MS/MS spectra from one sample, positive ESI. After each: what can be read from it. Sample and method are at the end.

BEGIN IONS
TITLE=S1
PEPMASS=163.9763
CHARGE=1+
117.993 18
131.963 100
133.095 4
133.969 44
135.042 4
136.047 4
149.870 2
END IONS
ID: Likely inorganic or metal-containing ion. This scan alone may not settle the call. (p = 0.75). Retention 1130 s.

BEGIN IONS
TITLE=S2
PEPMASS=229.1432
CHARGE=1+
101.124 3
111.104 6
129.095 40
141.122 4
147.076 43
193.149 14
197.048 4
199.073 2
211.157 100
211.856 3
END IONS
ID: Tentative composition C12H21O4+. This scan alone may not settle the call. Some main peaks are unassigned, so the spectrum may be mixed. Retention 1131 s.

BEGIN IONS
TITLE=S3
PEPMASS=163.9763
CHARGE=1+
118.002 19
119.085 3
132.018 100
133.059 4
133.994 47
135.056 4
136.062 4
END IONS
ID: Likely inorganic or metal-containing ion. This scan alone may not settle the call. (p = 0.77). Retention 1131 s.

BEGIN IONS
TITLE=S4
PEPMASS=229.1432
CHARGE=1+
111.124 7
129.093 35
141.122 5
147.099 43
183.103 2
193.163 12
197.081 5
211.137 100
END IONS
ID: Composition C12H21O4+; not identified further. This scan alone may not settle the call. Some main peaks are unassigned, so the spectrum may be mixed. Retention 1132 s.

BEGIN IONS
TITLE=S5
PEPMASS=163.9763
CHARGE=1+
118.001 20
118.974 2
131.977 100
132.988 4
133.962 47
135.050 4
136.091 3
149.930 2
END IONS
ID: Likely inorganic or metal-containing ion. This scan alone may not settle the call. (p = 0.74). Retention 1132 s.

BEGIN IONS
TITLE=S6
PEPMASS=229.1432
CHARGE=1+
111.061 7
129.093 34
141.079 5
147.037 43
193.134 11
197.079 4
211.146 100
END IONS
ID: Tentative composition C12H21O4+. This scan alone may not settle the call. Some main peaks are unassigned, so the spectrum may be mixed. Retention 1133 s.

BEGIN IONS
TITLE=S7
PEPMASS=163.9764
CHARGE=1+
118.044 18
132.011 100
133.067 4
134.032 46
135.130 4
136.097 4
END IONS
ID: Likely inorganic or metal-containing ion. This scan alone may not settle the call. (p = 0.70). Retention 1133 s.

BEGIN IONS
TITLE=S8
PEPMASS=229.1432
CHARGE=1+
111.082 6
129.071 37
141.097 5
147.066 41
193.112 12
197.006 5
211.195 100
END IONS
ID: Composition C12H21O4+; not identified further. This scan alone may not settle the call. Some main peaks are unassigned, so the spectrum may be mixed. Retention 1134 s.

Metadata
Organism or sample type: Homo sapiens
Instrument: LTQ Orbitrap Velos (Thermo Scientific)
This injection: material: maternal plasma
Project: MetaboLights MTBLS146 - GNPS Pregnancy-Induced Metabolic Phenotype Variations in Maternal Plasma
Tags: Homo sapiens
MassIVE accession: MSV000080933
